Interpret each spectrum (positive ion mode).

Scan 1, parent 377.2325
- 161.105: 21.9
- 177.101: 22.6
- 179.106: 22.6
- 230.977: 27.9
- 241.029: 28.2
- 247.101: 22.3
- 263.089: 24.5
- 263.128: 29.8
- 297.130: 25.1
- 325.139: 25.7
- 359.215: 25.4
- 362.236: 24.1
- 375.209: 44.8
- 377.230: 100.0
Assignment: Tentative composition C20H34NaO5+. This ion alone may not settle the call. Some main peaks are unassigned, so the spectrum may be mixed. Eluted at 2.8 min.

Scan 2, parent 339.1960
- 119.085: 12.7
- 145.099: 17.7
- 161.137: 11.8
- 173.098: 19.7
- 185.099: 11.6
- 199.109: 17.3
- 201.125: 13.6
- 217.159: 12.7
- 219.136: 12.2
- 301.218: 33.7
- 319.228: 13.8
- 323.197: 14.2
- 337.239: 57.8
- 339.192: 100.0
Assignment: Tentative composition C20H28NaO3+. This ion alone may not settle the call. Eluted at 4.5 min.

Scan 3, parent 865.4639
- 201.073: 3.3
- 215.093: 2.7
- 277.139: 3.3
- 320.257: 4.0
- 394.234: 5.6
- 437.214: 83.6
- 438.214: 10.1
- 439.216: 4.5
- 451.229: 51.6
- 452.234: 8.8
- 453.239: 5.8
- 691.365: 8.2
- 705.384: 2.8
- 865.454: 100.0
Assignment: Tentative composition C43H70NaO16+. Estimated probability 0.58. Eluted at 6.1 min.
Annotated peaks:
  m/z 277.139 C14H22NaO4+
  m/z 865.454 C43H70NaO16+ precursor
Candidates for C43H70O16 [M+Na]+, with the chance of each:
  Clavosolide C, COC1COC(OC2CC3CC(C4CC4C)OC(=O)CC4OC(CC(OC5OCC(O)C(OC)C5OC)C4C)CC(C4CC4C)OC(=O)CC(O3)C2C)C(OC)C1OC, p=0.38
  COC1COC(OC2CC3CC(=O)OC(C4CC4C)CC4CC(OC5OCC(OC)C(OC)C5OC)C(C)C(CC(=O)OC(C5CC5C)CC(C2)O3)O4)C(OC)C1OC, p=0.09
  clavosolide B, COC1COC(OC2CC3CC(C4CC4C)OC(=O)CC4OC(CC(OC5OCC(OC)C(OC)C5OC)C4C)CC(C4CC4C)OC(=O)CC(O3)C2C)C(O)C1OC, p=0.06
  none of these, p=0.47

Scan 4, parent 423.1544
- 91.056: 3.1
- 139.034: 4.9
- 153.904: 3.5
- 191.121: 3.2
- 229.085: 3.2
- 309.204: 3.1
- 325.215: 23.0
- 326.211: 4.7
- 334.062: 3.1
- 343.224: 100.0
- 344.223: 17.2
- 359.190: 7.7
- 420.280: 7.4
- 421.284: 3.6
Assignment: Tentative composition C22H32BrO3+. Estimated probability 0.60. Eluted at 6.9 min.
Annotated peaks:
  m/z 325.215 C22H29O2+ loss of H3BrO
  m/z 343.224 C22H31O3+ loss of HBr
Candidates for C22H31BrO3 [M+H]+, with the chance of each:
  9-Bromo-11beta-hydroxy-16alpha-methylpregn-4-ene-3,20-dione, CC(=O)C1C(C)CC2C3CCC4=CC(=O)CCC4(C)C3(Br)C(O)CC21C, p=0.44
  none of these, p=0.56

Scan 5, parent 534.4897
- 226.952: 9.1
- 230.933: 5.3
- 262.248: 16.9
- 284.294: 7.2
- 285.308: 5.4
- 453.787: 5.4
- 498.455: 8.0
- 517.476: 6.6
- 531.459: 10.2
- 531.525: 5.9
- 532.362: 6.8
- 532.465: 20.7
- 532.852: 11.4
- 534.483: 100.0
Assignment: Tentative composition C34H64NO3+. A better scan would help confirm this. Eluted at 12.0 min.

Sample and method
Organism or sample type: Cyanobacteria
Instrument: maXis
Preparation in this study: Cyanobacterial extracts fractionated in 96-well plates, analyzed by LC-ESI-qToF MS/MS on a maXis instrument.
Method: LC-ESI-qToF MS/MS, maXis
Title: Cyanobacteria
